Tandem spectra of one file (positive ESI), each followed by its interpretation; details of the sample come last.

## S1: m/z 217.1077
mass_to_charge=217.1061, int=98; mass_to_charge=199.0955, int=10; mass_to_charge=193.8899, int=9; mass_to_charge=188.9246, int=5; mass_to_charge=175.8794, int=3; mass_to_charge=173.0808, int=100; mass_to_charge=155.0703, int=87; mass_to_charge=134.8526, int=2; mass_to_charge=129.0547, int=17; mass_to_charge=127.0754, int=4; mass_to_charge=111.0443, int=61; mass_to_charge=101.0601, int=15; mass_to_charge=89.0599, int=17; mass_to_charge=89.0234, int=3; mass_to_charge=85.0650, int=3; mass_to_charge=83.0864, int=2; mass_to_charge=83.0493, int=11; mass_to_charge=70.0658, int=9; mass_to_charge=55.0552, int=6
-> Tentatively Lactone G (AA-DEG), O=C1CCCCC(=O)OCCOCCO1 or a related isomer (C10H16O5, [M+H]+). Observed at 1.0 min.
Possible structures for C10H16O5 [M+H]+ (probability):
  Lactone G (AA-DEG), O=C1CCCCC(=O)OCCOCCO1 (0.31)
  something else (0.69)
Peak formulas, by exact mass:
  55.0552 C4H7+
  83.0493 C5H7O+
  89.0599 C4H9O2+
  101.0601 C5H9O2+
  111.0443 C6H7O2+
  129.0547 C6H9O3+
  155.0703 C8H11O3+
  173.0808 C8H13O4+
  199.0955 C10H15O4+
  217.1061 C10H17O5+ (precursor)

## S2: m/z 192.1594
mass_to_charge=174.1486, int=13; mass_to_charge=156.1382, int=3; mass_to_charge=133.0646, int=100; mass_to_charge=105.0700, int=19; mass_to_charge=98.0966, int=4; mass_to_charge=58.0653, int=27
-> The ion is C9H22NO3+. Observed at 1.3 min.

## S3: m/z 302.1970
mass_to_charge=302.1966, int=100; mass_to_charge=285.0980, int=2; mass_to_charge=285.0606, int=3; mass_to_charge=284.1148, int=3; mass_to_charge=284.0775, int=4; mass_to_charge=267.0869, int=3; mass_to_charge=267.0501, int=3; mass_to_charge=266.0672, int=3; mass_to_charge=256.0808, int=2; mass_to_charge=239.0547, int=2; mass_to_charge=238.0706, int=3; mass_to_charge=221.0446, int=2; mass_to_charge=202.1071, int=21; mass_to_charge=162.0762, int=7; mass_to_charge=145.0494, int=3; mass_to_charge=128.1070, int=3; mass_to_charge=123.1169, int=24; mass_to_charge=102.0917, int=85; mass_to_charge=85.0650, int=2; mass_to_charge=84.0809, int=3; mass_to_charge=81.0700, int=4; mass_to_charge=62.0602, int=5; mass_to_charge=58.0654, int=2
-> Tentatively CC1(C)CC(OC(=O)CCC(=O)O)CC(C)(C)N1CCO or a related isomer (C15H27NO5, [M+H]+). Observed at 1.2 min.
Possible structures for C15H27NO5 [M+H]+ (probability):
  CC1(C)CC(O)CC(C)(C)N1CCOC(=O)CCC(=O)O (0.30)
  CC1(C)CC(OC(=O)CCC(=O)O)CC(C)(C)N1CCO (0.30)
  something else (0.40)
Peak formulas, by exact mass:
  62.0602 C2H8NO+
  81.0700 C6H9+
  102.0917 C5H12NO+
  123.1169 C9H15+
  162.0762 C6H12NO4+
  202.1071 C9H16NO4+
  302.1966 C15H28NO5+ (precursor)

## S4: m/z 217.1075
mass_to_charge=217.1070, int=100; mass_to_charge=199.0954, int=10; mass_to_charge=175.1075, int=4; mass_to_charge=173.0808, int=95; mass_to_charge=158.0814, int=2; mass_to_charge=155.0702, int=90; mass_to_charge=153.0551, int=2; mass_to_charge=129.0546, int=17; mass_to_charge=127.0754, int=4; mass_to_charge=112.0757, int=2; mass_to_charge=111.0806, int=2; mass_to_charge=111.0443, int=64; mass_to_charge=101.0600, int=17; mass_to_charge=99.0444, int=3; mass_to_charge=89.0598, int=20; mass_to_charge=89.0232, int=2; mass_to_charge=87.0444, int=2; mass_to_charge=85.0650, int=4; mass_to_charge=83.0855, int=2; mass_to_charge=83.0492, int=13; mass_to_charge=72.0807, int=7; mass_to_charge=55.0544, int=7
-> Tentatively Lactone G (AA-DEG), O=C1CCCCC(=O)OCCOCCO1 or a related isomer (C10H16O5, [M+H]+). Observed at 1.4 min.
Possible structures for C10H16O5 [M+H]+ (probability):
  Lactone G (AA-DEG), O=C1CCCCC(=O)OCCOCCO1 (0.31)
  something else (0.69)
Peak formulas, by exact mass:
  55.0544 C4H7+
  83.0492 C5H7O+
  89.0598 C4H9O2+
  101.0600 C5H9O2+
  111.0443 C6H7O2+
  127.0754 C7H11O2+
  129.0546 C6H9O3+
  155.0702 C8H11O3+
  173.0808 C8H13O4+
  199.0954 C10H15O4+
  217.1070 C10H17O5+ (precursor)

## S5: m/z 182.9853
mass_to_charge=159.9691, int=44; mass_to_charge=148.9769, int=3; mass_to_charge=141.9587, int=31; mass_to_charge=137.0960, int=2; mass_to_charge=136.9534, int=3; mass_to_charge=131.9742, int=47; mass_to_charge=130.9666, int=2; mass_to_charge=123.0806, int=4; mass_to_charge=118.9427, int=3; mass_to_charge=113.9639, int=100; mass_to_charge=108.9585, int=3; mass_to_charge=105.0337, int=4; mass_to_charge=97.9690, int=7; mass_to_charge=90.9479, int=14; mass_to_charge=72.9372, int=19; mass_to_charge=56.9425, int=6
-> Likely inorganic or metal-containing ion. Observed at 1.0 min.

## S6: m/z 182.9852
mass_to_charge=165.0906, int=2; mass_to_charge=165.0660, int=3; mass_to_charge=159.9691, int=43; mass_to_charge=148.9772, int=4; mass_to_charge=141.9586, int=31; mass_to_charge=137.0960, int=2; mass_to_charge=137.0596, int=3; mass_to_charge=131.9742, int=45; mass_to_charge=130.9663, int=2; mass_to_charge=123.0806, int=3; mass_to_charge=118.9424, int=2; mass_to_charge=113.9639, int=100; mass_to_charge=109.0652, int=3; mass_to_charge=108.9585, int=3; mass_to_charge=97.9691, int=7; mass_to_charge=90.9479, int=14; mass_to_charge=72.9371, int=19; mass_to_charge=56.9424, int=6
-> Likely inorganic or metal-containing ion. Observed at 1.4 min.

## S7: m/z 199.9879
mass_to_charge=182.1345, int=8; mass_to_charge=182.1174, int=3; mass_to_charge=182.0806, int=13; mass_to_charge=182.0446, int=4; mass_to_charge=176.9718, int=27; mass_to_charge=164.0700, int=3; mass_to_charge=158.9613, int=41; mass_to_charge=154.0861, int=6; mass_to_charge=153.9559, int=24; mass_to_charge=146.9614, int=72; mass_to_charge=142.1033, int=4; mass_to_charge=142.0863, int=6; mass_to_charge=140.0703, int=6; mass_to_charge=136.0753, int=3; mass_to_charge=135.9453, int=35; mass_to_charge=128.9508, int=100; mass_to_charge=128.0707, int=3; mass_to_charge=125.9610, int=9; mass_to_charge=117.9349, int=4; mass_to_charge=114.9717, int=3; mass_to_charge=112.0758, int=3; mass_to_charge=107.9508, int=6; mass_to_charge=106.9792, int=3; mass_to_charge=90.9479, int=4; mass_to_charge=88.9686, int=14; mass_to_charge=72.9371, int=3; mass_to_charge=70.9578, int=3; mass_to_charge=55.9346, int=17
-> Likely inorganic or metal-containing ion. Observed at 1.4 min.

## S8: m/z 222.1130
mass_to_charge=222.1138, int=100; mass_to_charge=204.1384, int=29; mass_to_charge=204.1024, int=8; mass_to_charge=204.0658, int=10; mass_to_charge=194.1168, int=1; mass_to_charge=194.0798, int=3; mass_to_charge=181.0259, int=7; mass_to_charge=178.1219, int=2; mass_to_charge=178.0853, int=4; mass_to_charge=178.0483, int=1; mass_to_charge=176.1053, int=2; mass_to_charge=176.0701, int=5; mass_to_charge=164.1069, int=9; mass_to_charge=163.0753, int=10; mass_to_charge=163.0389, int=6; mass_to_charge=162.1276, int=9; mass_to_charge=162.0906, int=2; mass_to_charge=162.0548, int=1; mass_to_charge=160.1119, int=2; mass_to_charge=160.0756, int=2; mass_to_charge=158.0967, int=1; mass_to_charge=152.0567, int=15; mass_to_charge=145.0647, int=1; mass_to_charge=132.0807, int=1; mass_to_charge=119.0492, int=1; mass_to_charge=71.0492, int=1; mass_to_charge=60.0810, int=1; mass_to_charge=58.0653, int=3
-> Ion C12H16NO3+, likely [M+H]+ of C12H15NO3; structure open. Observed at 1.2 min.

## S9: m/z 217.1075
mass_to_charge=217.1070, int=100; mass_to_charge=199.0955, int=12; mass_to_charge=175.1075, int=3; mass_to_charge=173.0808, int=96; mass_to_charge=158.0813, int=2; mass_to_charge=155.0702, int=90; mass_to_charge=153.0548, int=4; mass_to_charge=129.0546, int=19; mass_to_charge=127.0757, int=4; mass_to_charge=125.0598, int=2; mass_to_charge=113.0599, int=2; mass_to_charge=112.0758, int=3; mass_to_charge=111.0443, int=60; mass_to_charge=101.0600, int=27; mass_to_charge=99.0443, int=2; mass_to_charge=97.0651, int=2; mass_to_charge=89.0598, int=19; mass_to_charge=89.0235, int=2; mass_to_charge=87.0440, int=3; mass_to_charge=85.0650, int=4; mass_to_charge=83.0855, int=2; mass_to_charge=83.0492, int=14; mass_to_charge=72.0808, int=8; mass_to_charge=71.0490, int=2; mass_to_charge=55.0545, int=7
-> Tentatively Lactone G (AA-DEG), O=C1CCCCC(=O)OCCOCCO1 or a related isomer (C10H16O5, [M+H]+). Observed at 1.3 min.
Possible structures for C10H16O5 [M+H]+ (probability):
  Lactone G (AA-DEG), O=C1CCCCC(=O)OCCOCCO1 (0.31)
  something else (0.69)
Peak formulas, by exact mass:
  55.0545 C4H7+
  83.0492 C5H7O+
  89.0598 C4H9O2+
  101.0600 C5H9O2+
  111.0443 C6H7O2+
  129.0546 C6H9O3+
  155.0702 C8H11O3+
  173.0808 C8H13O4+
  199.0955 C10H15O4+
  217.1070 C10H17O5+ (precursor)

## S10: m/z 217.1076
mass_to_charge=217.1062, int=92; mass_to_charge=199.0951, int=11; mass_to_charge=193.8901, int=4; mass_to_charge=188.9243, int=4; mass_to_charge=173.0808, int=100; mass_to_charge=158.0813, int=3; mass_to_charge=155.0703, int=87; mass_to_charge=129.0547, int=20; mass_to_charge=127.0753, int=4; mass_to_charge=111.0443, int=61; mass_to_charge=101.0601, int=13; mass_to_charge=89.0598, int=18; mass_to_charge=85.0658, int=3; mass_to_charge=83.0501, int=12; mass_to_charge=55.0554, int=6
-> Tentatively Lactone G (AA-DEG), O=C1CCCCC(=O)OCCOCCO1 or a related isomer (C10H16O5, [M+H]+). Observed at 1.1 min.
Possible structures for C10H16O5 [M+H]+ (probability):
  Lactone G (AA-DEG), O=C1CCCCC(=O)OCCOCCO1 (0.31)
  something else (0.69)
Peak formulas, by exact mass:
  83.0501 C5H7O+
  89.0598 C4H9O2+
  101.0601 C5H9O2+
  111.0443 C6H7O2+
  127.0753 C7H11O2+
  129.0547 C6H9O3+
  155.0703 C8H11O3+
  173.0808 C8H13O4+
  217.1062 C10H17O5+ (precursor)

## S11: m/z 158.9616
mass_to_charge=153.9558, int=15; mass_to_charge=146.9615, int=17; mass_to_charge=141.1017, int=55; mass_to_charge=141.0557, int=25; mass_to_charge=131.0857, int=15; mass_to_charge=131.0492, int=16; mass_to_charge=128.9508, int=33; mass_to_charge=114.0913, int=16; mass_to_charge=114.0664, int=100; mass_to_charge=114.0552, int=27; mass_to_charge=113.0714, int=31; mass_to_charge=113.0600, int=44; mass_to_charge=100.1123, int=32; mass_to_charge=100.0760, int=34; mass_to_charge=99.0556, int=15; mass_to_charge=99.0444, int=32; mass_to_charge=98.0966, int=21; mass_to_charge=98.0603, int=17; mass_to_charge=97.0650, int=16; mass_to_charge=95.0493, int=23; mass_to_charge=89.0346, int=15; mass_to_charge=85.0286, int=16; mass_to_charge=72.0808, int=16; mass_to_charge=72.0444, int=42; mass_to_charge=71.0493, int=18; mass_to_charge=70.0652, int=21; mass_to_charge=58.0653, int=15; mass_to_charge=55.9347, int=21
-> Likely inorganic or metal-containing ion. This scan alone may not settle the call. Observed at 1.1 min.

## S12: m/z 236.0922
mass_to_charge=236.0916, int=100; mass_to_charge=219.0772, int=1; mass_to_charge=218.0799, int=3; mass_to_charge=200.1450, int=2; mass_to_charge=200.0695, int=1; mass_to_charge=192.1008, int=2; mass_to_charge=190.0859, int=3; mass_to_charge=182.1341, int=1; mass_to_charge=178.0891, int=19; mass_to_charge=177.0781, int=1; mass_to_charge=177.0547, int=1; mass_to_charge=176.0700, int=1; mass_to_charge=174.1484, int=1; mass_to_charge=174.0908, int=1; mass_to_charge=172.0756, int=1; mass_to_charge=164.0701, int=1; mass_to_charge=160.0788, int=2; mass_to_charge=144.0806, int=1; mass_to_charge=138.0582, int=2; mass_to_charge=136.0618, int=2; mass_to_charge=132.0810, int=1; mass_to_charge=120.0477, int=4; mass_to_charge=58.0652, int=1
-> Ion C12H14NO4+, likely [M+H]+ of C12H13NO4; structure open. Observed at 1.1 min.

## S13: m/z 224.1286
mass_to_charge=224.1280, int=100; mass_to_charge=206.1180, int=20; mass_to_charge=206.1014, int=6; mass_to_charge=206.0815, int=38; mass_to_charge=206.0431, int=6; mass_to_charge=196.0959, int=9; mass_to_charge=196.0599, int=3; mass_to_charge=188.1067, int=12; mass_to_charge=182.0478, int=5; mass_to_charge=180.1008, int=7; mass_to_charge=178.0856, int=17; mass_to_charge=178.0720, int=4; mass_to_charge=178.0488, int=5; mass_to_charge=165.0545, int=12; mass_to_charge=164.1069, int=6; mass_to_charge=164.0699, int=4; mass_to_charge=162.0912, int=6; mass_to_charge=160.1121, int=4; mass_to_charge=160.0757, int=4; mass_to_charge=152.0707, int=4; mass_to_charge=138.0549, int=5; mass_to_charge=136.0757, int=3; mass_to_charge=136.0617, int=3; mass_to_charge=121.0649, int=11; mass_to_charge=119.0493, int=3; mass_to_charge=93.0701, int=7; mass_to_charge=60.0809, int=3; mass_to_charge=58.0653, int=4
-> The ion is C12H18NO3+. Observed at 1.2 min.
Peak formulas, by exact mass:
  58.0653 C3H8N+
  60.0809 C3H10N+
  93.0701 C7H9+
  119.0493 C8H7O+
  121.0649 C8H9O+
  136.0757 C8H10NO+
  138.0549 C7H8NO2+
  152.0707 C8H10NO2+
  160.0757 C10H10NO+
  160.1121 C11H14N+
  162.0912 C10H12NO+
  164.0699 C9H10NO2+
  164.1069 C10H14NO+
  165.0545 C9H9O3+
  178.0856 C10H12NO2+
  188.1067 C12H14NO+
  196.0959 C10H14NO3+
  206.1180 C12H16NO2+
  224.1280 C12H18NO3+ (precursor)

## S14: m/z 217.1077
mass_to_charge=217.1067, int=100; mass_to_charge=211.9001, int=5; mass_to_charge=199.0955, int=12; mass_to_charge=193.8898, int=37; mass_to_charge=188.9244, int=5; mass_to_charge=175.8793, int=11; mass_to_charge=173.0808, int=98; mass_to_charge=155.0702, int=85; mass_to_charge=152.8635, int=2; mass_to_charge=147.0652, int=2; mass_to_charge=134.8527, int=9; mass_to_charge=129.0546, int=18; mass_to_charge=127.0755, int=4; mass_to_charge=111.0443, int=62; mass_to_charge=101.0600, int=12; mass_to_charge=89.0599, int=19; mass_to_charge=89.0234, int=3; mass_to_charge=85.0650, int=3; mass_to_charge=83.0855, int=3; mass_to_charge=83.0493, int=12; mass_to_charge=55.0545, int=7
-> Tentatively Lactone G (AA-DEG), O=C1CCCCC(=O)OCCOCCO1 or a related isomer (C10H16O5, [M+H]+). Observed at 0.9 min.
Possible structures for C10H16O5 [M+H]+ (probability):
  Lactone G (AA-DEG), O=C1CCCCC(=O)OCCOCCO1 (0.30)
  something else (0.70)
Peak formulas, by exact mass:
  55.0545 C4H7+
  83.0493 C5H7O+
  89.0599 C4H9O2+
  101.0600 C5H9O2+
  111.0443 C6H7O2+
  129.0546 C6H9O3+
  155.0702 C8H11O3+
  173.0808 C8H13O4+
  199.0955 C10H15O4+
  217.1067 C10H17O5+ (precursor)

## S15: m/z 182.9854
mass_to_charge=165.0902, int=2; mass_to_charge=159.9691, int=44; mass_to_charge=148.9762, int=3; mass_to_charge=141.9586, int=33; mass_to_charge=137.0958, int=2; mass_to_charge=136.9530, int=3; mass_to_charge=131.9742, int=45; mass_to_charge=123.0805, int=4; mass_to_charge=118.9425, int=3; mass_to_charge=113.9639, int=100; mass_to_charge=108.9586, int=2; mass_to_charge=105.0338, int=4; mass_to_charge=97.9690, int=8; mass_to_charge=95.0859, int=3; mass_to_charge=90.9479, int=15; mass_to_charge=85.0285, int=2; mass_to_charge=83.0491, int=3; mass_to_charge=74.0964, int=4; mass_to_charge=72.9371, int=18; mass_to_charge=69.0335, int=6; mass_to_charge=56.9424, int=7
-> Likely inorganic or metal-containing ion. Observed at 0.9 min.

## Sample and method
Species named by the depositors: Cyanobacteria
Acquired on: Q Exactive
Study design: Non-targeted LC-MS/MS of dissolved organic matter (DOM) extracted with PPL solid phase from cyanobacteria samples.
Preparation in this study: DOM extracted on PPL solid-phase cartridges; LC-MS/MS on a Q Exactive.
Extract: PPL solid phase extraction
Material: dissolved organic matter PPL extract
Study: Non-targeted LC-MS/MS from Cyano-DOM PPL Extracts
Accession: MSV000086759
